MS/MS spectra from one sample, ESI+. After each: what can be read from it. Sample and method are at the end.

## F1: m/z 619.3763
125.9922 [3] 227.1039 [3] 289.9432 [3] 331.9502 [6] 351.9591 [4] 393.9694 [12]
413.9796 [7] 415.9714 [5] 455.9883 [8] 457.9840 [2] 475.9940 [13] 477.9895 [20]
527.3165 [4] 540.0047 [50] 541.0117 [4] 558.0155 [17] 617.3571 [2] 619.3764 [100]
The ion is C40H52NaO4+. This ion alone may not settle the call. Some main peaks are unassigned, so the spectrum may be mixed. Observed at 552 s.

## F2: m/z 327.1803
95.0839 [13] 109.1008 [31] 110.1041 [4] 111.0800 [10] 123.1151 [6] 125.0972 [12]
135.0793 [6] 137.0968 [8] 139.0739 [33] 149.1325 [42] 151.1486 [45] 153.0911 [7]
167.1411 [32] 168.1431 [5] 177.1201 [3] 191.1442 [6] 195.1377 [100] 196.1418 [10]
Precursor loses C5H8O4 to 195.1377, C6H8O6 to 151.1486. Fragments with one fitting formula: 151.1486 C11H19+, 149.1325 C11H17+, 109.1008 C8H13+. Formula: undetermined. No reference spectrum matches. Observed at 355 s.

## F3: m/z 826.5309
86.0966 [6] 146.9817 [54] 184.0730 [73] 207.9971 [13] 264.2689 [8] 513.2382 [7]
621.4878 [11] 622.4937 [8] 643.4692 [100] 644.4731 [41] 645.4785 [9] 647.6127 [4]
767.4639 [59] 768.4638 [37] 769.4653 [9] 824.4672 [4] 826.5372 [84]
Tentatively the lipid PC 38:7 (C46H78NO8P, [M+Na]+). This ion alone may not settle the call. Estimated probability 0.64. Observed at 730 s.
Annotated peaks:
826.5372 = precursor
767.4639 = C43H69NaO8P+
513.2382 = C27H39NaO6P+
264.2689 = C18H34N+
207.9971 = C3H8NNaO6P+
146.9817 = C2H5NaO4P+
86.0966 = C5H12N+

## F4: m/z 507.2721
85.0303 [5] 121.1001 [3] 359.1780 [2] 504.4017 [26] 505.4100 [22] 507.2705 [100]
The ion is C29H40NaO6+. This ion alone may not settle the call. Observed at 490 s.

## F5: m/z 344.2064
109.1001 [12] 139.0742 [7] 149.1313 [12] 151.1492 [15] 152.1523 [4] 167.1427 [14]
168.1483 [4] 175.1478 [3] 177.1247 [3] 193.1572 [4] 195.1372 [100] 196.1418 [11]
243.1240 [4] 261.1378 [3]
Ion formula probably C17H30NO6+. Estimated probability 0.62. Observed at 359 s.
Annotated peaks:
195.1372 = C12H19O2+
167.1427 = C11H19O+
149.1313 = C11H17+
109.1001 = C8H13+

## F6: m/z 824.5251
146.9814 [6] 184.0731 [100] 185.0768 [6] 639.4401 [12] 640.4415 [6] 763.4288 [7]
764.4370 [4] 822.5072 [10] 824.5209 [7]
Ion formula probably C46H76NNaO8P+. Likely class: Glycerophospholipids. Estimated probability 0.87. Observed at 567 s.
Annotated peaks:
824.5209 = precursor
146.9814 = C2H5NaO4P+

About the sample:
Source given for the study: food metagenome
MS platform: maXis
Preparation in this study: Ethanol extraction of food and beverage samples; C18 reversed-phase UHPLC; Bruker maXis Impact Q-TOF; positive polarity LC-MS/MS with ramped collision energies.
Extract: ethanol
Method: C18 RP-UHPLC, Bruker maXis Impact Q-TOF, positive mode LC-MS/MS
Material: food and beverage
Data set: Global Foodomics dataset 3500
Repository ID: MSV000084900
